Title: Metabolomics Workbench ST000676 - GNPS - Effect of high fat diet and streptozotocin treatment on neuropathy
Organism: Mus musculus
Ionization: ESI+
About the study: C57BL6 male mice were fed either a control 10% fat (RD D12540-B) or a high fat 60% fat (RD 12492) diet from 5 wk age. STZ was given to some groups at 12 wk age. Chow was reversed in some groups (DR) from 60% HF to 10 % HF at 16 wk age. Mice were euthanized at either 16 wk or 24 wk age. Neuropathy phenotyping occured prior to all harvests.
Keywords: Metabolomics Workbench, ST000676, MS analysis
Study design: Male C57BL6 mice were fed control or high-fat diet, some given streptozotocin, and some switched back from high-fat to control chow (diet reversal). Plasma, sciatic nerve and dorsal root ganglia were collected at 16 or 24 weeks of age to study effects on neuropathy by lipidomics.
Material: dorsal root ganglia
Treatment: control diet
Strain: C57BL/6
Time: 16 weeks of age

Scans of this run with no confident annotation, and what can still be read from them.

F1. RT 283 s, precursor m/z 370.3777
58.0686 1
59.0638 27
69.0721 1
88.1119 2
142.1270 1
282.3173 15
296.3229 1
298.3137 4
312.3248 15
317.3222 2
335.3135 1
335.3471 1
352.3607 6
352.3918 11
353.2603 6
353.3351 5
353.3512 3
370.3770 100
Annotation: Mass differences fit NH3 to 353.3512. Low-mass fragments fit 88.1119 C5H14N+.

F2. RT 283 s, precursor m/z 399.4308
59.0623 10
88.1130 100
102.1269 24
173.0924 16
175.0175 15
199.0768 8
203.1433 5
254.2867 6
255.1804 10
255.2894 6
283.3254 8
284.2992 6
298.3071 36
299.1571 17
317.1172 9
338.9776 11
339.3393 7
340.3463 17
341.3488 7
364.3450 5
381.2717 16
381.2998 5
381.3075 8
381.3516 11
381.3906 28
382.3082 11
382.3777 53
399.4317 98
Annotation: Low-mass fragments fit 102.1269 C6H16N+, 88.1130 C5H14N+.

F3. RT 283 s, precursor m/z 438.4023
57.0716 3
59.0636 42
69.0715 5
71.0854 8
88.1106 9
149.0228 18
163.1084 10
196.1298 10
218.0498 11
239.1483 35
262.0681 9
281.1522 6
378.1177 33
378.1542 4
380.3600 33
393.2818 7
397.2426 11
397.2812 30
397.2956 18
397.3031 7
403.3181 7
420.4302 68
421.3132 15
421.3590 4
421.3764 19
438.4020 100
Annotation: Mass differences fit NH3 to 421.3764. Low-mass fragments fit 71.0854 C5H11+.

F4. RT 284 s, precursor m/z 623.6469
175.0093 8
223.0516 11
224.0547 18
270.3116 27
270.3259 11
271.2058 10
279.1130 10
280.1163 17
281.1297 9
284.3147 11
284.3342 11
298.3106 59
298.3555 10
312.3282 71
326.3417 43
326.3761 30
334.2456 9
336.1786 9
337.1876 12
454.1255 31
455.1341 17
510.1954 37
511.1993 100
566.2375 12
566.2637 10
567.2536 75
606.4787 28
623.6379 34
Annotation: Ion formula probably C40H83N2O2+. This scan alone may not settle the call.

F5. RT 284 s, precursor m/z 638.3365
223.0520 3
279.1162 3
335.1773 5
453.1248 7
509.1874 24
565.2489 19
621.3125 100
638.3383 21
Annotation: Ion formula probably C33H54NO7P2+.
Chance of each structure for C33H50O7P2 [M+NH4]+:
  CC(C)(C)c1ccc(OP2OCC3(CO2)COP(=O)(Oc2ccc(C(C)(C)C)cc2C(C)(C)C)OC3)c(C(C)(C)C)c1, p=0.39
  not listed, p=0.61
Annotated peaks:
  638.3383 = C33H54NO7P2+ precursor
  621.3125 = C33H51O7P2+ (loss of NH3)
  565.2489 = C29H43O7P2+ (loss of C4H11N)
  509.1874 = C25H35O7P2+
  453.1248 = C21H27O7P2+
  335.1773 = C19H28O3P+

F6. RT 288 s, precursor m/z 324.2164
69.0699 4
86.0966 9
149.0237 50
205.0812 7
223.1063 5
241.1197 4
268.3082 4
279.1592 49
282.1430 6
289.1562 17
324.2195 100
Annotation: The ion is C18H30NO4+. This scan alone may not settle the call.
Annotated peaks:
  324.2195 = C18H30NO4+ precursor
  279.1592 = C16H23O4+ (loss of C2H7N)
  149.0237 = C8H5O3+
  86.0966 = C5H12N+
  69.0699 = C5H9+

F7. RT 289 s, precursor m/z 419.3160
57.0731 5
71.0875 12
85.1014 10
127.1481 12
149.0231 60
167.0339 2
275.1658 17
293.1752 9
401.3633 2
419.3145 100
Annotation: [M+H]+ of C26H42O4; probably Diisononyl phthalate, CC(C)CCCCCCOC(=O)c1ccccc1C(=O)OCCCCCCC(C)C or a near isomer.
Chance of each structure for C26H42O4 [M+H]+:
  Diisononyl phthalate, CC(C)CCCCCCOC(=O)c1ccccc1C(=O)OCCCCCCC(C)C, p=0.76
  Bis(3,5,5-trimethylhexyl) phthalate, CC(CCOC(=O)c1ccccc1C(=O)OCCC(C)CC(C)(C)C)CC(C)(C)C, p=0.08
  not listed, p=0.16
Annotated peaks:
  419.3145 = C26H43O4+ precursor
  293.1752 = C17H25O4+
  275.1658 = C17H23O3+
  149.0231 = C8H5O3+
  127.1481 = C9H19+
  85.1014 = C6H13+

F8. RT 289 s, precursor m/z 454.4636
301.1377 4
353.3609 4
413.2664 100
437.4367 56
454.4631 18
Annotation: Ion formula probably C29H60NO2+. Some main peaks are unassigned, so the spectrum may be mixed.

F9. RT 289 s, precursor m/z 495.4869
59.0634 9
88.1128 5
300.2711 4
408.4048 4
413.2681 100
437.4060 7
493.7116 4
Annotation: Ion formula probably C31H63N2O2+. Another ion of the same compound would help confirm this.

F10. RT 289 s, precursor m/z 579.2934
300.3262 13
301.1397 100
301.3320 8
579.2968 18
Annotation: Ion formula probably C32H44NaO8+.
Annotated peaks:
  579.2968 = C32H44NaO8+ precursor
  301.1397 = C16H22NaO4+

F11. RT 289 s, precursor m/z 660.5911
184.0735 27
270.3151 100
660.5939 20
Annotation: Tentative formulas, best first: C42H78NO4+ (score 0.67, explains 74%).

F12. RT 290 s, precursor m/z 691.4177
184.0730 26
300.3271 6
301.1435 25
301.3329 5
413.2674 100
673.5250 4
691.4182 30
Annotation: C40H60NaO8+; most likely C40H60O8 as [M+Na]+. No structure assigned.
Annotated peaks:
  691.4182 = C40H60NaO8+ precursor
  301.1435 = C18H21O4+
  184.0730 = C9H12O4+•

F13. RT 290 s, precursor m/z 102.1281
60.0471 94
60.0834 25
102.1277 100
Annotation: Ion formula probably C6H16N+.

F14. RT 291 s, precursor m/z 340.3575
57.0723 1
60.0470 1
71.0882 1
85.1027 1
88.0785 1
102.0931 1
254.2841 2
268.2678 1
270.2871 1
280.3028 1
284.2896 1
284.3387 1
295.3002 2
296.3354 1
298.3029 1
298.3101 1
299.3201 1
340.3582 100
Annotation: C22H46NO+; most likely C22H45NO as [M+H]+. No structure assigned.

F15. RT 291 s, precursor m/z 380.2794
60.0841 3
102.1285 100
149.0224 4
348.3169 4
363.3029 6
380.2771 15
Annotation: Tentative formulas, best first: C22H38NO4+ (score 0.64, explains 42%). Top candidate: [M+H]+ of C22H37NO4. Assuming C22H38NO4+: peaks explained: 149.0224 C8H5O3+, 102.1285 C6H16N+.

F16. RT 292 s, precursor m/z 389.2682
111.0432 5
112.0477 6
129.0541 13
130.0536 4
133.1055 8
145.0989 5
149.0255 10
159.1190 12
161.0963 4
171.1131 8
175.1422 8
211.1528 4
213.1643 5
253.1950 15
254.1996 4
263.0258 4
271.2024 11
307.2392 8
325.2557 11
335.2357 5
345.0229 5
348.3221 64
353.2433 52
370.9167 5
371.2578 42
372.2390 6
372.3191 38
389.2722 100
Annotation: Mass differences fit H2O to 371.2578.

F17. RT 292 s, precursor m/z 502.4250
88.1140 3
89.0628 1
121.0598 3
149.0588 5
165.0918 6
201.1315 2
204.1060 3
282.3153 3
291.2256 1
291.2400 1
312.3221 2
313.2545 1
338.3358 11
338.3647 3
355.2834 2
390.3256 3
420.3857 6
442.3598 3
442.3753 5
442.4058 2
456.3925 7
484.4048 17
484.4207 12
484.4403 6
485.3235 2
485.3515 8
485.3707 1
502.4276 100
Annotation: Ion formula probably C32H56NO3+.

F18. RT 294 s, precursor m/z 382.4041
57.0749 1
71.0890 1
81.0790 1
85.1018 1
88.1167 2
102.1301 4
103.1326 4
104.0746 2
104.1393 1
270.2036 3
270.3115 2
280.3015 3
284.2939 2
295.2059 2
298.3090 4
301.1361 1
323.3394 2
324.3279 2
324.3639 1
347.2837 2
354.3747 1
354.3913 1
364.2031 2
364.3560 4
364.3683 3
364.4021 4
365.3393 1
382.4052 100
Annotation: Ion formula probably C25H52NO+.

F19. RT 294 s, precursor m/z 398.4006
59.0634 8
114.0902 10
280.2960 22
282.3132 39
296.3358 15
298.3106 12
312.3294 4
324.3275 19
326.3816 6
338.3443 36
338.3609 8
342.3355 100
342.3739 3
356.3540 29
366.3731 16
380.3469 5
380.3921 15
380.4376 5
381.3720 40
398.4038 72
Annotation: Mass differences fit H2O to 380.3921, C3H6 to 356.3540.
